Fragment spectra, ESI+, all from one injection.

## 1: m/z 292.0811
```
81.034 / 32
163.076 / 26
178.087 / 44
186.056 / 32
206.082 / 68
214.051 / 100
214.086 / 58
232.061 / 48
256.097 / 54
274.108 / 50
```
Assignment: Ion C14H14NO6+, likely [M+H]+ of C14H13NO6; structure open. (p = 0.78). Elutes at 11.0 min.
Fragment ions: m/z 232.061 C12H10NO4+ loss of C2H4O2; m/z 214.086 C13H12NO2+ loss of CH2O4; m/z 214.051 C12H8NO3+ loss of C2H6O3; m/z 206.082 C11H12NO3+ loss of C3H2O3; m/z 186.056 C11H8NO2+; m/z 178.087 C10H12NO2+; m/z 163.076 C10H11O2+; m/z 81.034 C5H5O+

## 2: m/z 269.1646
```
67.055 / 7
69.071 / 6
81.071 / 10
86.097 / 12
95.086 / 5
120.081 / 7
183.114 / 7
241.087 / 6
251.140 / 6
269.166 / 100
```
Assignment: Best ion formula, uncertain: C17H21N2O+. (p = 0.72). Elutes at 11.1 min.
Fragment ions: m/z 269.166 C17H21N2O+ precursor; m/z 120.081 C8H10N+; m/z 95.086 C7H11+; m/z 86.097 C5H12N+; m/z 81.071 C6H9+; m/z 69.071 C5H9+; m/z 67.055 C5H7+

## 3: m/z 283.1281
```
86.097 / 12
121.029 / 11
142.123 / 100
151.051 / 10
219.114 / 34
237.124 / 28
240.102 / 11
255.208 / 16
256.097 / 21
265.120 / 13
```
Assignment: Mass differences fit CH2O2 to 237.124, CH2O2 + H2O to 219.114. Formula candidates: C13H19N2O5+ (score 0.82, explains 74%). If right, neutral C13H18N2O5, [M+H]+. Assuming C13H19N2O5+: fragment formulas: 265.120 C13H17N2O4+, 237.124 C12H17N2O3+, 219.114 C12H15N2O2+, 151.051 C7H7N2O2+, 142.123 C8H16NO+, 121.029 C7H5O2+, 86.097 C5H12N+. Elutes at 11.1 min.

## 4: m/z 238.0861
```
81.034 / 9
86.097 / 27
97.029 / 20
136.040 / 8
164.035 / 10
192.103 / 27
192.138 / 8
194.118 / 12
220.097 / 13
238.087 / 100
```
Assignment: Best ion formula, uncertain: C15H12NO2+. This ion alone may not settle the call. Elutes at 11.1 min.

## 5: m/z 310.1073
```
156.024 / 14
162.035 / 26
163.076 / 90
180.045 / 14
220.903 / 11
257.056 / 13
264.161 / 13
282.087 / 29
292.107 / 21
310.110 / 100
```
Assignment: Best ion formula, uncertain: C18H16NO4+. (p = 0.85). Elutes at 11.1 min.
Fragment ions: m/z 310.110 C18H16NO4+ precursor; m/z 163.076 C10H11O2+

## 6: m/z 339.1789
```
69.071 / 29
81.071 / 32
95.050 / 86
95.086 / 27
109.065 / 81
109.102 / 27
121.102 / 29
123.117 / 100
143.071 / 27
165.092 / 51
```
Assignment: Small ions: 143.071 C7H11O3+, 123.117 C9H15+, 121.102 C9H13+, 109.102 C8H13+, 109.065 C7H9O+, 95.086 C7H11+, 95.050 C6H7O+, 81.071 C6H9+. Formula candidates: C12H28N4O5P+ (score 0.19, explains 91%). Elutes at 11.1 min.

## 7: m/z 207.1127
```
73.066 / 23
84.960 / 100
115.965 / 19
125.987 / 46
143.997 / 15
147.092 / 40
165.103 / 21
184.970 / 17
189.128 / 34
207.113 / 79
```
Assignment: Ion formula C11H15N2O2+; adduct and structure open. This ion alone may not settle the call. Some main peaks are unassigned, so the spectrum may be mixed. Elutes at 11.1 min.

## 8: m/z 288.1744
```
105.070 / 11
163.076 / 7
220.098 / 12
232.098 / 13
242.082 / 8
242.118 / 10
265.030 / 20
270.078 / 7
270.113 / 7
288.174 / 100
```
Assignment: Small ions: 105.070 C8H9+. Elutes at 11.1 min.

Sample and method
Source given for the study: cereal vinegar sediment (food)
Acquired on: Q Exactive HF-X
Preparation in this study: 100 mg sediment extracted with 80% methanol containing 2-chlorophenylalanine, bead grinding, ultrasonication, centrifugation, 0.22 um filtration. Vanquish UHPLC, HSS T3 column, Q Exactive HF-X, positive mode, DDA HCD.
Material: cereal vinegar sediment
Method: positive mode, HSS T3, Q Exactive HF-X
Extract: 80% methanol
Title: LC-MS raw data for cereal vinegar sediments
Keywords: cereal vinegar sediment, LC-MS
